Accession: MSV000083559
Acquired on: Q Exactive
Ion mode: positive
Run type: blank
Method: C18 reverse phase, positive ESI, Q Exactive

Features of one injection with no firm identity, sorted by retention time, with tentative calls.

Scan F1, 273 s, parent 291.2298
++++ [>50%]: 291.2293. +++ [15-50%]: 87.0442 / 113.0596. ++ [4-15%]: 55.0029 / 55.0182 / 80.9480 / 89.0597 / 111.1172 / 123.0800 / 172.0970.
Ranked ion formulas (unconfirmed): C19H31O2+ 0.30. Fragments with one fitting formula: 111.1172 C8H15+, 89.0597 C4H9O2+, 87.0442 C4H7O2+, 55.0182 C3H3O+.

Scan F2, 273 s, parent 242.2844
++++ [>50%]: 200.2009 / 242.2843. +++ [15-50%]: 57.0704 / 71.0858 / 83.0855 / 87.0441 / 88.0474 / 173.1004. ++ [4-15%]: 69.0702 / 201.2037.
Tentative composition C16H36N+.

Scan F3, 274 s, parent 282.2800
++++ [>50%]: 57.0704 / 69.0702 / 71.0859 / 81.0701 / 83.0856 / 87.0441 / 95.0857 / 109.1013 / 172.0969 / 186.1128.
Tentative composition C18H36NO+. (p = 0.79).
Peaks: 57.0704 = C4H9+; 69.0702 = C5H9+; 71.0859 = C5H11+; 81.0701 = C6H9+; 83.0856 = C6H11+ loss of C12H25NO; 95.0857 = C7H11+ loss of C11H25NO; 109.1013 = C8H13+ loss of C10H23NO

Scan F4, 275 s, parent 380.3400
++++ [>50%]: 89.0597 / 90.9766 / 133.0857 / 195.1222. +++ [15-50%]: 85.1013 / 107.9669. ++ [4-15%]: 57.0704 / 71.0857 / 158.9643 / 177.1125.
Likely 3,6,9,12-Tetraoxatetracosan-1-ol, CCCCCCCCCCCCOCCOCCOCCOCCO or a close isomer (C20H42O5, [M+NH4]+). Class: Organooxygen compounds. (p = 0.83).
Peaks: 57.0704 = C4H9+; 71.0857 = C5H11+; 85.1013 = C6H13+; 195.1222 = C8H19O5+ loss of C12H27N
Possible structures for C20H42O5 [M+NH4]+ (probability): 3,6,9,12-Tetraoxatetracosan-1-ol, CCCCCCCCCCCCOCCOCCOCCOCCO 0.83; something else 0.17

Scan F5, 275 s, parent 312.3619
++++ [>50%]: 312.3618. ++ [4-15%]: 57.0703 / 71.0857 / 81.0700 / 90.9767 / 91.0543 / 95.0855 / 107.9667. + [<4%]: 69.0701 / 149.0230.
Fragments with one fitting formula: 95.0855 C7H11+, 91.0543 C7H7+, 81.0700 C6H9+, 71.0857 C5H11+, 69.0701 C5H9+, 57.0703 C4H9+. Often a marker: 91.0543 (benzyl or tropylium); isomers are possible.

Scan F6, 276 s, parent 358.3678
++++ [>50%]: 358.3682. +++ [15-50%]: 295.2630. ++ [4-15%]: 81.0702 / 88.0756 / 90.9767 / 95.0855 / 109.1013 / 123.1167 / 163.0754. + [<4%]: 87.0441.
The ion is C22H48NO2+.

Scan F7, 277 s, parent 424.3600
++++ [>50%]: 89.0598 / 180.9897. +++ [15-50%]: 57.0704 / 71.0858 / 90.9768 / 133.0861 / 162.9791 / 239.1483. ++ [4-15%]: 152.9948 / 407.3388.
[M+NH4]+ of C22H46O6; a weak lead is Laureth-5, CCCCCCCCCCCCOCCOCCOCCOCCOCCO or something close to it. Class: Organooxygen compounds. (p = 0.55).
Peaks: 57.0704 = C4H9+; 71.0858 = C5H11+; 239.1483 = C10H23O6+ loss of C12H27N; 407.3388 = C22H47O6+ loss of NH3
Possible structures for C22H46O6 [M+NH4]+ (probability): Laureth-5, CCCCCCCCCCCCOCCOCCOCCOCCOCCO 0.55; something else 0.45

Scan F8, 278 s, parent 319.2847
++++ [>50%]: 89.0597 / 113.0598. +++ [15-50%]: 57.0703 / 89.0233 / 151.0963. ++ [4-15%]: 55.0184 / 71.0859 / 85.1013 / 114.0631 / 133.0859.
[M+H]+ of C18H38O4; a weak lead is Triethylene Glycol Monododecyl Ether, CCCCCCCCCCCCOCCOCCOCCO or something close to it. Class: Organooxygen compounds. (p = 0.60).
Peaks: 55.0184 = C3H3O+; 57.0703 = C4H9+; 71.0859 = C5H11+; 85.1013 = C6H13+; 89.0233 = C3H5O3+; 113.0598 = C6H9O2+; 151.0963 = C6H15O4+ loss of C12H24
Possible structures for C18H38O4 [M+H]+ (probability): Triethylene Glycol Monododecyl Ether, CCCCCCCCCCCCOCCOCCOCCO 0.60; something else 0.40

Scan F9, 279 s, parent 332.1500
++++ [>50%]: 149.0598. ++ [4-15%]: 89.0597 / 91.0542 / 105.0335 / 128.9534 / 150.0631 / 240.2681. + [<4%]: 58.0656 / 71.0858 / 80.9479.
[M+NH4]+ of C18H18O5; best candidate, uncertain: Diethylene glycol dibenzoate, O=C(OCCOCCOC(=O)c1ccccc1)c1ccccc1. Class: Benzene and substituted derivatives. (p = 0.68).
Peaks: 91.0542 = C7H7+; 105.0335 = C7H5O+; 149.0598 = C9H9O2+ loss of C9H13NO3
Possible structures for C18H18O5 [M+NH4]+ (probability): Diethylene glycol dibenzoate, O=C(OCCOCCOC(=O)c1ccccc1)c1ccccc1 0.68; something else 0.32

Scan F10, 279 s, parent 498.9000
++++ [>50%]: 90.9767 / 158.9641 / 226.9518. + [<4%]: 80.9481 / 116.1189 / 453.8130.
Probably not a sample metabolite as such: salt cluster ion, C7H3O10F6Na6+. (p = 0.96)

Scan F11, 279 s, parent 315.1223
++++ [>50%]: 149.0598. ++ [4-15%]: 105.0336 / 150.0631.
Likely Diethylene glycol dibenzoate, O=C(OCCOCCOC(=O)c1ccccc1)c1ccccc1 (C18H18O5, [M+H]+). (p = 0.84).
Peaks: 105.0336 = C7H5O+ benzoyl; 149.0598 = C9H9O2+ (piece *CCOC(=O)c1ccccc1)
Possible structures for C18H18O5 [M+H]+ (probability): Diethylene glycol dibenzoate, O=C(OCCOCCOC(=O)c1ccccc1)c1ccccc1 0.84; something else 0.16

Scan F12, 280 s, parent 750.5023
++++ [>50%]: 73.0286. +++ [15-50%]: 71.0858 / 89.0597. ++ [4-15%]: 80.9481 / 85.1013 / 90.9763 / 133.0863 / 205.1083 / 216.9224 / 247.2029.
Fragments with one fitting formula: 89.0597 C4H9O2+, 85.1013 C6H13+, 73.0286 C3H5O2+, 71.0858 C5H11+. Often a marker: 89.0597 (polyethylene glycol unit); isomers are possible.

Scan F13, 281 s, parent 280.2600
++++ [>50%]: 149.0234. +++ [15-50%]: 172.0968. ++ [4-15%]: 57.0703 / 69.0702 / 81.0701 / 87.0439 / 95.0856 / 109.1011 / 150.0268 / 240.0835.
Fragments with one fitting formula: 69.0702 C5H9+, 57.0703 C4H9+.

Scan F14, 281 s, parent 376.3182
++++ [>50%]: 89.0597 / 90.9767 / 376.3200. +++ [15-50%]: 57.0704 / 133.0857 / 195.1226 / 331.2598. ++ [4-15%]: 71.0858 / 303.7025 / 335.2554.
Losses from the precursor: C2H7N to 331.2598. Fragments with one fitting formula: 89.0597 C4H9O2+, 71.0858 C5H11+, 57.0704 C4H9+. Often a marker: 89.0597 (polyethylene glycol unit); isomers are possible.

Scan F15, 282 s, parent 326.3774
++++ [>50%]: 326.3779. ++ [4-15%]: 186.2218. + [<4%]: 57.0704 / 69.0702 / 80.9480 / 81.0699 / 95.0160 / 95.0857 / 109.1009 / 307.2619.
Tentative composition C22H48N+.

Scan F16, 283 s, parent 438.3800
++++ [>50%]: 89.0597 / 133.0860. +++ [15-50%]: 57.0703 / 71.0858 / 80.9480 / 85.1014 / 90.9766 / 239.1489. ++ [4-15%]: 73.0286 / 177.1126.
Ion C23H52NO6+, likely [M+NH4]+ of C23H48O6; structure open. Class: Organooxygen compounds. (p = 0.90).
Peaks: 57.0703 = C4H9+; 71.0858 = C5H11+; 73.0286 = C3H5O2+; 85.1014 = C6H13+; 239.1489 = C10H23O6+ loss of C13H29N
Possible structures for C23H48O6 [M+NH4]+ (probability): 2-[2-[2-[2-(2-tridecoxyethoxy)ethoxy]ethoxy]ethoxy]ethanol, CCCCCCCCCCCCCOCCOCCOCCOCCOCCO 0.30; CCCCCCCCCCCC(C)OCCOCCOCCOCCOCCO (in silico) 0.07; something else 0.63

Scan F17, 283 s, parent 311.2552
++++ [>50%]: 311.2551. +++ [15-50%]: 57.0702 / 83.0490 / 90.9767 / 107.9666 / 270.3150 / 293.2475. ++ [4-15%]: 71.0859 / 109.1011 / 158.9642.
Tentative composition C17H36NaO3+. This ion alone may not settle the call. (p = 0.70).
Peaks: 57.0702 = C4H9+; 71.0859 = C5H11+; 83.0490 = C5H7O+; 109.1011 = C8H13+; 311.2551 = C17H36NaO3+ precursor

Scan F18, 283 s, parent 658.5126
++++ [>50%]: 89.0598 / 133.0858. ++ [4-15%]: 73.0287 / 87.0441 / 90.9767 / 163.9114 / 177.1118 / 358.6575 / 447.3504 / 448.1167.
Ion C33H72NO11+, likely [M+NH4]+ of C33H68O11; structure open. Class: Organooxygen compounds. (p = 0.76).
Peaks: 73.0287 = C3H5O2+; 87.0441 = C4H7O2+; 89.0598 = C4H9O2+; 133.0858 = C6H13O3+; 177.1118 = C8H17O4+
Possible structures for C33H68O11 [M+NH4]+ (probability): C13-Alcohol-10-ethoxylate, CCCCCCCCCCCCCOCCOCCOCCOCCOCCOCCOCCOCCOCCOCCO 0.23; CCCCCCCCCCCC(C)OCCOCCOCCOCCOCCOCCOCCOCCOCCOCCO 0.20; CC(C)CCCCCCCCCCOCCOCCOCCOCCOCCOCCOCCOCCOCCOCCO 0.05; something else 0.52

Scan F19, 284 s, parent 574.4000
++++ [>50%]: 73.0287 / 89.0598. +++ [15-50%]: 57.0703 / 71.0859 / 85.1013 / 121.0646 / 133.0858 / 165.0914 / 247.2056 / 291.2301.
[M+NH4]+ of C30H52O9; a weak lead is CCCCCCCCCc1ccc(OCCOCCOCCOCCOCCOCCOCCC(=O)O)cc1 or something close to it. (p = 0.52).
Peaks: 57.0703 = C4H9+; 71.0859 = C5H11+; 73.0287 = C3H5O2+; 85.1013 = C6H13+; 89.0598 = C4H9O2+; 121.0646 = C8H9O+; 133.0858 = C6H13O3+; 165.0914 = C10H13O2+; 247.2056 = C17H27O+; 291.2301 = C19H31O2+
Possible structures for C30H52O9 [M+NH4]+ (probability): CCCCCCCCCc1ccc(OCCOCCOCCOCCOCCOCCOCCC(=O)O)cc1 0.21; CCCCCCCCCc1ccc(OCCOCCOCCOCCOCCOCCOCCOC=O)cc1 (in silico) 0.05; something else 0.74

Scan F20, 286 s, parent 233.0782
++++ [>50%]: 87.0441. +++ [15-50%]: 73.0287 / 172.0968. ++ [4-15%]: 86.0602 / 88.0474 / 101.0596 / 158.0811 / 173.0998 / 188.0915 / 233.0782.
[M+Na]+ of C11H14O4; best candidate, uncertain: 2-(2-Hydroxyethoxy)ethyl benzoate, O=C(OCCOCCO)c1ccccc1. Class: Benzene and substituted derivatives. This ion alone may not settle the call. (p = 0.66).
Peaks: 73.0287 = C3H5O2+ loss of C8H9NaO2; 87.0441 = C4H7O2+ loss of C7H7NaO2; 101.0596 = C5H9O2+ loss of C6H5NaO2; 233.0782 = C11H14NaO4+ precursor

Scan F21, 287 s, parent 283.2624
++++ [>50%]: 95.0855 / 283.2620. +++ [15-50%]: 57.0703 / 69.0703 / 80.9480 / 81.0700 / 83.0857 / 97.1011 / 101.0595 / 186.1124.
Ion C18H35O2+, likely [M+H]+ of C18H34O2; structure open. (p = 0.78).
Peaks: 57.0703 = C4H9+; 69.0703 = C5H9+; 81.0700 = C6H9+; 83.0857 = C6H11+; 95.0855 = C7H11+ loss of C11H24O2; 97.1011 = C7H13+ loss of C11H22O2; 101.0595 = C5H9O2+ loss of C13H26; 283.2620 = C18H35O2+ precursor

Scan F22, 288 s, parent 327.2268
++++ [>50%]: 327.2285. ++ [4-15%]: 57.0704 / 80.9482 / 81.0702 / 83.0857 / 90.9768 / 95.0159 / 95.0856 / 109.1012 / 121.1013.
Fragments with one fitting formula: 121.1013 C9H13+, 109.1012 C8H13+, 95.0856 C7H11+, 83.0857 C6H11+, 81.0702 C6H9+, 57.0704 C4H9+.

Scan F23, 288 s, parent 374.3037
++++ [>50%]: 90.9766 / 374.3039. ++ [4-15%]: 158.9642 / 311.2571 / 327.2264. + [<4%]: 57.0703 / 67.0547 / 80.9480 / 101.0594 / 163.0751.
Fragments with one fitting formula: 67.0547 C5H7+, 57.0703 C4H9+.

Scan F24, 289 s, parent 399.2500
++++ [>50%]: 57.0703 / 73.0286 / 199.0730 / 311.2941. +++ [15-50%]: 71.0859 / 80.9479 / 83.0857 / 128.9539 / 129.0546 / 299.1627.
Likely Tri(butoxyethyl)phosphate, CCCCOCCOP(=O)(OCCOCCCC)OCCOCCCC or a close isomer (C18H39O7P, [M+H]+). (p = 0.79).
Peaks: 57.0703 = C4H9+; 71.0859 = C5H11+; 73.0286 = C3H5O2+; 83.0857 = C6H11+; 129.0546 = C6H9O3+; 199.0730 = C6H16O5P+; 299.1627 = C12H28O6P+ loss of C6H12O
Possible structures for C18H39O7P [M+H]+ (probability): Tri(butoxyethyl)phosphate, CCCCOCCOP(=O)(OCCOCCCC)OCCOCCCC 0.48; something else 0.52

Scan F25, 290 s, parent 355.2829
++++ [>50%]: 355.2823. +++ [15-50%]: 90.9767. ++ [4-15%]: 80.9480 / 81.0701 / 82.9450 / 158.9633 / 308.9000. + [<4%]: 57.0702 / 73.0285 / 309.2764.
The ion is C21H39O4+. A better scan would help confirm this.

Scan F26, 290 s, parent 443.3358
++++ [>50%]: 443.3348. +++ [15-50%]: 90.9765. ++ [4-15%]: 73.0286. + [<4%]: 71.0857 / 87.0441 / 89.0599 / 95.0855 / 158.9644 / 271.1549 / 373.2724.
Tentative composition C23H48NaO6+. This ion alone may not settle the call.

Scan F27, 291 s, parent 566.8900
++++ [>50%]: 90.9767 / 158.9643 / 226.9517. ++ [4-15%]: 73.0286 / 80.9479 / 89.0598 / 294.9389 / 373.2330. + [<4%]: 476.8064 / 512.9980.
Reads as inorganic or metal-containing ion. (p = 0.80)

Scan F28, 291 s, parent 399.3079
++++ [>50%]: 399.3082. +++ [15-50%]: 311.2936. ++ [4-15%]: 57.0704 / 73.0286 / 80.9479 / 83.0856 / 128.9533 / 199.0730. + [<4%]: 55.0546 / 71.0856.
Ion C21H44NaO5+, likely [M+Na]+ of C21H44O5; structure open. Class: Organooxygen compounds. This ion alone may not settle the call. (p = 0.84).
Peaks: 55.0546 = C4H7+; 57.0704 = C4H9+; 71.0856 = C5H11+; 73.0286 = C3H5O2+; 83.0856 = C6H11+; 311.2936 = C20H39O2+ loss of CH5NaO3; 399.3082 = C21H44NaO5+ precursor

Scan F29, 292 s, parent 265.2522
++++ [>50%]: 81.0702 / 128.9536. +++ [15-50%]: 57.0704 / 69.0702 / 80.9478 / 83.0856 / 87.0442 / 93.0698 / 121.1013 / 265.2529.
Tentative composition C18H33O+. (p = 0.52).
Peaks: 57.0704 = C4H9+; 69.0702 = C5H9+ loss of C13H24O; 81.0702 = C6H9+ loss of C12H24O; 83.0856 = C6H11+ loss of C12H22O; 93.0698 = C7H9+ loss of C11H24O; 121.1013 = C9H13+ loss of C9H20O; 265.2529 = C18H33O+ precursor

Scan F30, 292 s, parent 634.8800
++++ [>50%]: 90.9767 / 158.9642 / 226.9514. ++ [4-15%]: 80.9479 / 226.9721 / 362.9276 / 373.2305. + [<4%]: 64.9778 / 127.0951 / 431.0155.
Reads as inorganic or metal-containing ion. (p = 0.80)

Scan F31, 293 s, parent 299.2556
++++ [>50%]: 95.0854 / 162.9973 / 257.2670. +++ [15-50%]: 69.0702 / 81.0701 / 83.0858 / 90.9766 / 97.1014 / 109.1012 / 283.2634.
The ion is C18H35O3+. (p = 0.95).
Peaks: 69.0702 = C5H9+; 81.0701 = C6H9+; 83.0858 = C6H11+; 95.0854 = C7H11+; 97.1014 = C7H13+; 109.1012 = C8H13+ loss of C10H22O3

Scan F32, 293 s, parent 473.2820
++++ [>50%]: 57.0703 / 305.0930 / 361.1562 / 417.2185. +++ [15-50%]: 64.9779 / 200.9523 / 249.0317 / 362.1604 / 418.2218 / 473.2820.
Ion C28H42O4P+, likely [M+H]+ of C28H41O4P; structure open. (p = 0.75).
Peaks: 57.0703 = C4H9+; 249.0317 = C12H10O4P+; 305.0930 = C16H18O4P+ loss of C12H24; 361.1562 = C20H26O4P+ loss of C8H16; 417.2185 = C24H34O4P+ loss of C4H8; 473.2820 = C28H42O4P+ precursor
Possible structures for C28H41O4P [M+H]+ (probability): CC(C)(C)c1cc2c(c(C(C)(C)C)c1)OP(=O)(O)Oc1c-2cc(C(C)(C)C)cc1C(C)(C)C 0.48; something else 0.52

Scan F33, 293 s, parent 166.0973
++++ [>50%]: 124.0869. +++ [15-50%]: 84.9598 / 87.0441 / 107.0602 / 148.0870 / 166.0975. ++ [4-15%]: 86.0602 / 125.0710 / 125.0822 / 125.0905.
Ion C8H12N3O+, likely [M+H]+ of C8H11N3O; structure open. (p = 0.83).
Peaks: 86.0602 = C4H8NO+ loss of C4H4N2; 107.0602 = C6H7N2+ loss of C2H5NO; 124.0869 = C6H10N3+ loss of C2H2O; 125.0710 = C6H9N2O+ loss of C2H3N; 148.0870 = C8H10N3+ loss of H2O; 166.0975 = C8H12N3O+ precursor
Possible structures for C8H11N3O [M+H]+ (probability): N-(2,4-diaminophenyl)acetamide, CC(=O)Nc1ccc(N)cc1N 0.08; CC(=O)Nc1cnc(C)nc1C (in silico) 0.05; N-(2,5-dimethylpyrimidin-4-yl)acetamide, CC(=O)Nc1nc(C)ncc1C (in silico) 0.03; something else 0.84

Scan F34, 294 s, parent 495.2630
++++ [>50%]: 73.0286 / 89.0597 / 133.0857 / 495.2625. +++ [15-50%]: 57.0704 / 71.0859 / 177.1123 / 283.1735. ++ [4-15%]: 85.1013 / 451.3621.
Tentative composition C28H41NaO4P+. This ion alone may not settle the call.
